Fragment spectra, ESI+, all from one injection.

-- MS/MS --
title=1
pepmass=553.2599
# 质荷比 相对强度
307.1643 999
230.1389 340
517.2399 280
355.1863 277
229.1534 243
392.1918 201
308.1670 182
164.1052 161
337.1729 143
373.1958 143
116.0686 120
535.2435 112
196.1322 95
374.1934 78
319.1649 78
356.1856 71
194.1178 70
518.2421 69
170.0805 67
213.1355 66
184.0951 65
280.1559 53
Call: Ion formula probably C23H41N2O13+. Eluted at 87 s.
Fragment ions: 535.2435 C23H39N2O12+ (loss of H2O); 517.2399 C23H37N2O11+ (loss of 2 H2O); 392.1918 C17H30NO9+; 374.1934 C21H28NO5+; 373.1958 C17H29N2O7+; 356.1856 C21H26NO4+; 230.1389 C11H20NO4+; 229.1534 C11H21N2O3+; 196.1322 C11H18NO2+; 194.1178 C11H16NO2+; 184.0951 C9H14NO3+; 170.0805 C8H12NO3+; 164.1052 C10H14NO+; 116.0686 C5H10NO2+

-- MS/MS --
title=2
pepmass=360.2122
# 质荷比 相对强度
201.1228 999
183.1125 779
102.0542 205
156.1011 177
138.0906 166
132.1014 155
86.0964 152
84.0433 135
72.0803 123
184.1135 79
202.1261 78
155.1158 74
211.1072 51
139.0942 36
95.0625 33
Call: [M+H]+ of C16H29N3O6; a weak lead is Glu-Val-Leu, CC(C)CC(NC(=O)C(NC(=O)C(N)CCC(=O)O)C(C)C)C(=O)O or something close to it. Eluted at 165 s.
Possible structures for C16H29N3O6 [M+H]+ (probability): Glu-Val-Leu, CC(C)CC(NC(=O)C(NC(=O)C(N)CCC(=O)O)C(C)C)C(=O)O, p=32%; Glu-Val-Ile, CCC(C)C(NC(=O)C(NC(=O)C(N)CCC(=O)O)C(C)C)C(=O)O, p=11%; something else, p=57%
Fragment ions: 211.1072 C10H15N2O3+; 201.1228 C9H17N2O3+; 183.1125 C9H15N2O2+; 156.1011 C8H14NO2+; 155.1158 C8H15N2O+; 138.0906 C8H12NO+; 132.1014 C6H14NO2+; 102.0542 C4H8NO2+; 86.0964 C5H12N+; 84.0433 C4H6NO+; 72.0803 C4H10N+

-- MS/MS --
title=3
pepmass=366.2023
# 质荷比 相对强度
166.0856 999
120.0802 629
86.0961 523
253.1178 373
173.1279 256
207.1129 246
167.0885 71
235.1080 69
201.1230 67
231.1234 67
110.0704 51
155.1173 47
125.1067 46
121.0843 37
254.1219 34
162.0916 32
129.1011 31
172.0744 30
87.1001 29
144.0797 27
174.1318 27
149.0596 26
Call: C18H28N3O5+; most likely C18H27N3O5 as [M+H]+. No structure assigned. Eluted at 224 s.
Possible structures for C18H27N3O5 [M+H]+ (probability): Leu-Ser-Phe, CC(C)CC(N)C(=O)NC(CO)C(=O)NC(Cc1ccccc1)C(=O)O, p=21%; Ile-Ser-Phe, CCC(C)C(N)C(=O)NC(CO)C(=O)NC(Cc1ccccc1)C(=O)O, p=9%; something else, p=70%
Fragment ions: 253.1178 C12H17N2O4+; 235.1080 C12H15N2O3+; 231.1234 C11H19O5+; 207.1129 C11H15N2O2+; 201.1230 C9H17N2O3+; 173.1279 C8H17N2O2+; 166.0856 C9H12NO2+; 155.1173 C8H15N2O+; 125.1067 C7H13N2+; 120.0802 C8H10N+; 110.0704 C5H8N3+; 86.0961 C5H12N+

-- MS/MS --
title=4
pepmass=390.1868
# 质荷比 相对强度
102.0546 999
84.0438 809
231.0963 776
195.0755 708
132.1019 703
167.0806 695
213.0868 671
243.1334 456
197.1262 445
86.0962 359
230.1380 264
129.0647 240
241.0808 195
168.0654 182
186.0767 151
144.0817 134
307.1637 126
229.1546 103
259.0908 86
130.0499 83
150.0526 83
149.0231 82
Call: [M+H]+ of C16H27N3O8; a weak lead is Glu-Glu-Ile, CCC(C)C(NC(=O)C(CCC(=O)O)NC(=O)C(N)CCC(=O)O)C(=O)O or something close to it. Eluted at 75 s.
Possible structures for C16H27N3O8 [M+H]+ (probability): Glu-Glu-Leu, CC(C)CC(NC(=O)C(CCC(=O)O)NC(=O)C(N)CCC(=O)O)C(=O)O, p=30%; Glu-Glu-Ile, CCC(C)C(NC(=O)C(CCC(=O)O)NC(=O)C(N)CCC(=O)O)C(=O)O, p=8%; something else, p=62%
Fragment ions: 259.0908 C10H15N2O6+; 243.1334 C11H19N2O4+; 241.0808 C10H13N2O5+; 231.0963 C9H15N2O5+; 230.1380 C11H20NO4+; 229.1546 C11H21N2O3+; 213.0868 C9H13N2O4+; 197.1262 C10H17N2O2+; 195.0755 C9H11N2O3+; 186.0767 C8H12NO4+; 168.0654 C8H10NO3+; 167.0806 C8H11N2O2+; 149.0231 C8H5O3+; 144.0817 C10H10N+; 132.1019 C6H14NO2+; 130.0499 C5H8NO3+; 129.0647 C5H9N2O2+; 102.0546 C4H8NO2+; 86.0962 C5H12N+; 84.0438 C4H6NO+

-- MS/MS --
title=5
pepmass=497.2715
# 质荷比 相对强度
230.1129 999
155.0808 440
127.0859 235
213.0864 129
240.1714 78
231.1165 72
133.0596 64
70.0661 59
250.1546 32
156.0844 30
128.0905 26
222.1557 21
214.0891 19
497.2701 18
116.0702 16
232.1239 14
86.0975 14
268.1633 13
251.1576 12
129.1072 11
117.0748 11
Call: [M+H]+ of C22H36N6O7; a weak lead is CCC(C)C(NC(=O)C1CCCN1C(=O)CN)C(=O)N1CCCC1C(=O)NC(CC(N)=O)C(=O)O or something close to it. Class: Polypeptides. Eluted at 166 s.
Possible structures for C22H36N6O7 [M+H]+ (probability): CCC(C)C(NC(=O)C1CCCN1C(=O)CN)C(=O)N1CCCC1C(=O)NC(CC(N)=O)C(=O)O, p=30%; CC(C)CC(NC(=O)C1CCCN1C(=O)CN)C(=O)N1CCCC1C(=O)NC(CC(N)=O)C(=O)O (in silico), p=10%; something else, p=60%
Fragment ions: 497.2701 C22H37N6O7+ precursor; 230.1129 C9H16N3O4+; 155.0808 C7H11N2O2+; 133.0596 C4H9N2O3+; 127.0859 C6H11N2O+; 70.0661 C4H8N+

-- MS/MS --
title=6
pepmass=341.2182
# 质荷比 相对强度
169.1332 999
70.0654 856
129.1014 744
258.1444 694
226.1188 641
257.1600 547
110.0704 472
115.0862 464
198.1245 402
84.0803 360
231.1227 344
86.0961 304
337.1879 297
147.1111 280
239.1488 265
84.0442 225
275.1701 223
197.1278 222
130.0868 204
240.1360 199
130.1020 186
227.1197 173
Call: C16H29N4O4+; most likely C16H28N4O4 as [M+H]+. No structure assigned. Eluted at 182 s.
Fragment ions: 275.1701 C11H23N4O4+ (loss of C5H6); 258.1444 C11H20N3O4+ (loss of C5H9N); 257.1600 C11H21N4O3+ (loss of C5H8O); 239.1488 C11H19N4O2+; 226.1188 C10H16N3O3+; 198.1245 C9H16N3O2+; 197.1278 C10H17N2O2+; 169.1332 C9H17N2O+; 147.1111 C6H15N2O2+; 130.0868 C6H12NO2+; 129.1014 C6H13N2O+; 115.0862 C5H11N2O+; 110.0704 C5H8N3+; 86.0961 C5H12N+; 84.0803 C5H10N+; 84.0442 C4H6NO+; 70.0654 C4H8N+

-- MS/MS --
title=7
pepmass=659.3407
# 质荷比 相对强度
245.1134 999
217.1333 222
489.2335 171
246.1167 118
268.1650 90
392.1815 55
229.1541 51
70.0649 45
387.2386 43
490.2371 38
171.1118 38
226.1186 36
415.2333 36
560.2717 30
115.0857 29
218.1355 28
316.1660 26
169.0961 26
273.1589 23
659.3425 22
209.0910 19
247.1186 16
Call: [M+H]+ of C32H46N6O9; probably CC(NC(=O)C(N)C(C)C)C(=O)N1CCCC1C(=O)NC(Cc1ccccc1)C(=O)N1CCCC1C(=O)NC(CCC(=O)O)C(=O)O or a near isomer. Eluted at 224 s.
Possible structures for C32H46N6O9 [M+H]+ (probability): CC(NC(=O)C(N)C(C)C)C(=O)N1CCCC1C(=O)NC(Cc1ccccc1)C(=O)N1CCCC1C(=O)NC(CCC(=O)O)C(=O)O, p=80%; something else, p=20%
Fragment ions: 659.3425 C32H47N6O9+ precursor; 268.1650 C13H22N3O3+; 229.1541 C11H21N2O3+; 217.1333 C13H17N2O+; 70.0649 C4H8N+

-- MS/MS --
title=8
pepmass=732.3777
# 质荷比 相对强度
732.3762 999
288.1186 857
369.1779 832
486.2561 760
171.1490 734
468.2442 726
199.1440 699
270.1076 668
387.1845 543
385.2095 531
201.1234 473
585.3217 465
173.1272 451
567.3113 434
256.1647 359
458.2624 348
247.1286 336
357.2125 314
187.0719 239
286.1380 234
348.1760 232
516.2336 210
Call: C31H54N7O13+; most likely C31H53N7O13 as [M+H]+. No structure assigned. Eluted at 176 s.
Possible structures for C31H53N7O13 [M+H]+ (probability): CC(C)C(N)C(=O)NC(C(=O)NCC(=O)NC(CCC(=O)O)C(=O)NC(C(=O)NC(C(=O)NC(CCC(=O)O)C(=O)O)C(C)C)C(C)O)C(C)C (in silico), p=17%; something else, p=83%
Fragment ions: 732.3762 C31H54N7O13+ precursor; 256.1647 C12H22N3O3+; 201.1234 C9H17N2O3+; 199.1440 C10H19N2O2+; 173.1272 C8H17N2O2+; 171.1490 C9H19N2O+

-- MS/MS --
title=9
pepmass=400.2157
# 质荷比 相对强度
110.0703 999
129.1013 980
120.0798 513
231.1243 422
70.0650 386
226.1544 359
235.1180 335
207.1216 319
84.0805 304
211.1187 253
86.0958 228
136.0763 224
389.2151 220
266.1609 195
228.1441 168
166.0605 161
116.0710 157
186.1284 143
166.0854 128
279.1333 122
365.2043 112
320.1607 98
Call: Ion formula probably C17H30N5O6+. The call may need more than this one scan. Eluted at 212 s.
Fragment ions: 320.1607 C16H22N3O4+ (loss of CH8N2O2); 279.1333 C14H19N2O4+; 228.1441 C9H18N5O2+; 226.1544 C11H20N3O2+; 186.1284 C13H16N+; 166.0854 C9H12NO2+; 166.0605 C7H8N3O2+; 136.0763 C8H10NO+; 129.1013 C6H13N2O+; 120.0798 C8H10N+; 116.0710 C5H10NO2+; 110.0703 C5H8N3+; 86.0958 C5H12N+; 84.0805 C5H10N+; 70.0650 C4H8N+

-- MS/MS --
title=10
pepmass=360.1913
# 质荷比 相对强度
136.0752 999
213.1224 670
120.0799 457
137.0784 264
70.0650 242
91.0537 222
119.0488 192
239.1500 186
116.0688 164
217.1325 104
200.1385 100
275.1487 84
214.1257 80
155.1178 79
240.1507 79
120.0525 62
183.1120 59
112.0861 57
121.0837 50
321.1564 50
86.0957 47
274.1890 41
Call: Ion formula probably C19H26N3O4+. Eluted at 212 s.
Possible structures for C19H25N3O4 [M+H]+ (probability): Phe-Pro-Pro, NC(Cc1ccccc1)C(=O)N1CCCC1C(=O)N1CCCC1C(=O)O, p=40%; Pro-Phe-Pro, O=C(NC(Cc1ccccc1)C(=O)N1CCCC1C(=O)O)C1CCCN1, p=3%; something else, p=57%
Fragment ions: 274.1890 C16H24N3O+ (loss of C3H2O3); 217.1325 C13H17N2O+; 213.1224 C10H17N2O3+; 200.1385 C9H18N3O2+; 183.1120 C9H15N2O2+; 155.1178 C8H15N2O+; 136.0752 C8H10NO+; 120.0799 C8H10N+; 119.0488 C8H7O+; 116.0688 C5H10NO2+; 112.0861 C5H10N3+; 91.0537 C7H7+; 86.0957 C5H12N+; 70.0650 C4H8N+

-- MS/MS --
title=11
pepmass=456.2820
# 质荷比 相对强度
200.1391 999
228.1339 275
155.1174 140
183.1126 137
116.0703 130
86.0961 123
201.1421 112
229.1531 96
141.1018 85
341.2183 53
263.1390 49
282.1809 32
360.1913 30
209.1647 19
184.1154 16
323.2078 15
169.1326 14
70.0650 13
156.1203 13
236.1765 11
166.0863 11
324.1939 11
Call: C21H38N5O6+; most likely C21H37N5O6 as [M+H]+. No structure assigned. This scan alone may not settle the call. Eluted at 227 s.
Fragment ions: 341.2183 C16H29N4O4+; 263.1390 C14H19N2O3+; 229.1531 C11H21N2O3+; 228.1339 C10H18N3O3+; 200.1391 C9H18N3O2+; 183.1126 C9H15N2O2+; 155.1174 C8H15N2O+; 141.1018 C7H13N2O+; 116.0703 C5H10NO2+; 86.0961 C5H12N+

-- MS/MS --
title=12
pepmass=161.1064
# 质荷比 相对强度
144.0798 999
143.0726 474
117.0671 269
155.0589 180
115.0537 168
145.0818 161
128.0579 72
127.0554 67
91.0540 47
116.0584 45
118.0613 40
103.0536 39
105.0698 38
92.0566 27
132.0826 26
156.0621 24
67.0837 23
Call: Tentatively Tryptamine, NCCc1c[nH]c2ccccc12 (C10H12N2, [M+H]+). This scan alone may not settle the call. Eluted at 77 s.
Possible structures for C10H12N2 [M+H]+ (probability): Tryptamine, NCCc1c[nH]c2ccccc12, p=67%; something else, p=33%
Fragment ions: 144.0798 C10H10N+ (loss of NH3); 115.0537 C9H7+ (loss of CH6N2); 91.0540 C7H7+ (loss of C3H6N2)

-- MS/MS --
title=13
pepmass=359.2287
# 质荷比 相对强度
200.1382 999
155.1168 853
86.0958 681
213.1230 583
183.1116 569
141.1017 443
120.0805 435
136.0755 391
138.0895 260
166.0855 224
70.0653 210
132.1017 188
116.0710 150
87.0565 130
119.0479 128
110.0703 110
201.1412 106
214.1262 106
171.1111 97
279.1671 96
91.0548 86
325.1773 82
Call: C16H31N4O5+; most likely C16H30N4O5 as [M+H]+. No structure assigned. Eluted at 215 s.
Possible structures for C16H30N4O5 [M+H]+ (probability): Asn-Leu-Leu, CC(C)CC(NC(=O)C(CC(C)C)NC(=O)C(N)CC(N)=O)C(=O)O, p=30%; something else, p=70%
Fragment ions: 213.1230 C10H17N2O3+; 200.1382 C9H18N3O2+; 183.1116 C9H15N2O2+; 171.1111 C8H15N2O2+; 166.0855 C9H12NO2+; 155.1168 C8H15N2O+; 141.1017 C7H13N2O+; 136.0755 C8H10NO+; 132.1017 C6H14NO2+; 120.0805 C8H10N+; 119.0479 C8H7O+; 116.0710 C5H10NO2+; 110.0703 C5H8N3+; 91.0548 C7H7+; 87.0565 C3H7N2O+; 86.0958 C5H12N+; 70.0653 C4H8N+

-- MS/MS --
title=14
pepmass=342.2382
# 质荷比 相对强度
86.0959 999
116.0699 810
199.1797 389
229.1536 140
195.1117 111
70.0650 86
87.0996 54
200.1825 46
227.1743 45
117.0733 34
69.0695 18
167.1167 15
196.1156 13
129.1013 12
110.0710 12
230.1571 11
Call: [M+H]+ of C17H31N3O4; a weak lead is Ile-Ile-Pro, CCC(C)C(N)C(=O)NC(C(=O)N1CCCC1C(=O)O)C(C)CC or something close to it. Eluted at 198 s.
Possible structures for C17H31N3O4 [M+H]+ (probability): Ile-Ile-Pro, CCC(C)C(N)C(=O)NC(C(=O)N1CCCC1C(=O)O)C(C)CC, p=6%; Ile-Leu-Pro, CCC(C)C(N)C(=O)NC(CC(C)C)C(=O)N1CCCC1C(=O)O, p=4%; something else, p=90%
Fragment ions: 229.1536 C11H21N2O3+; 227.1743 C12H23N2O2+; 199.1797 C11H23N2O+; 195.1117 C10H15N2O2+; 116.0699 C5H10NO2+; 86.0959 C5H12N+; 70.0650 C4H8N+

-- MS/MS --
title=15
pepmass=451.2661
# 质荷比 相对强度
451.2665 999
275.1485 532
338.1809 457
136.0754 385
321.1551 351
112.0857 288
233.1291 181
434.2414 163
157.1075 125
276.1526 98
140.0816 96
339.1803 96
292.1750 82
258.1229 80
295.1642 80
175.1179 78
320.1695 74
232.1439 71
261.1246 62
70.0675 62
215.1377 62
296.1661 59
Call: [M+H]+ of C21H34N6O5; a weak lead is Arg-Tyr-Ile, CCC(C)C(NC(=O)C(Cc1ccc(O)cc1)NC(=O)C(N)CCCN=C(N)N)C(=O)O or something close to it. Eluted at 108 s.
Possible structures for C21H34N6O5 [M+H]+ (probability): Arg-Tyr-Ile, CCC(C)C(NC(=O)C(Cc1ccc(O)cc1)NC(=O)C(N)CCCN=C(N)N)C(=O)O, p=5%; Arg-Tyr-Leu, CC(C)CC(NC(=O)C(Cc1ccc(O)cc1)NC(=O)C(N)CCCN=C(N)N)C(=O)O, p=5%; something else, p=90%
Fragment ions: 451.2665 C21H35N6O5+ precursor; 434.2414 C21H32N5O5+ (loss of NH3); 338.1809 C15H24N5O4+; 321.1551 C15H21N4O4+; 320.1695 C15H22N5O3+; 295.1642 C15H23N2O4+; 292.1750 C14H22N5O2+; 258.1229 C14H16N3O2+; 233.1291 C13H17N2O2+; 232.1439 C13H18N3O+; 215.1377 C10H19N2O3+; 175.1179 C6H15N4O2+; 157.1075 C6H13N4O+; 140.0816 C6H10N3O+; 136.0754 C8H10NO+; 112.0857 C5H10N3+

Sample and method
Source given for the study: food metagenome
MS platform: maXis
Study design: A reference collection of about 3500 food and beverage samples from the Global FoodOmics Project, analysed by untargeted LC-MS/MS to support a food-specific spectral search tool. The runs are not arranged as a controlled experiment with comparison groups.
This injection: extract: ethanol; method: C18 RP-UHPLC, Bruker maXis Impact Q-TOF, positive mode LC-MS/MS; material: food and beverage
Dataset: Global Foodomics dataset 3500
Accession: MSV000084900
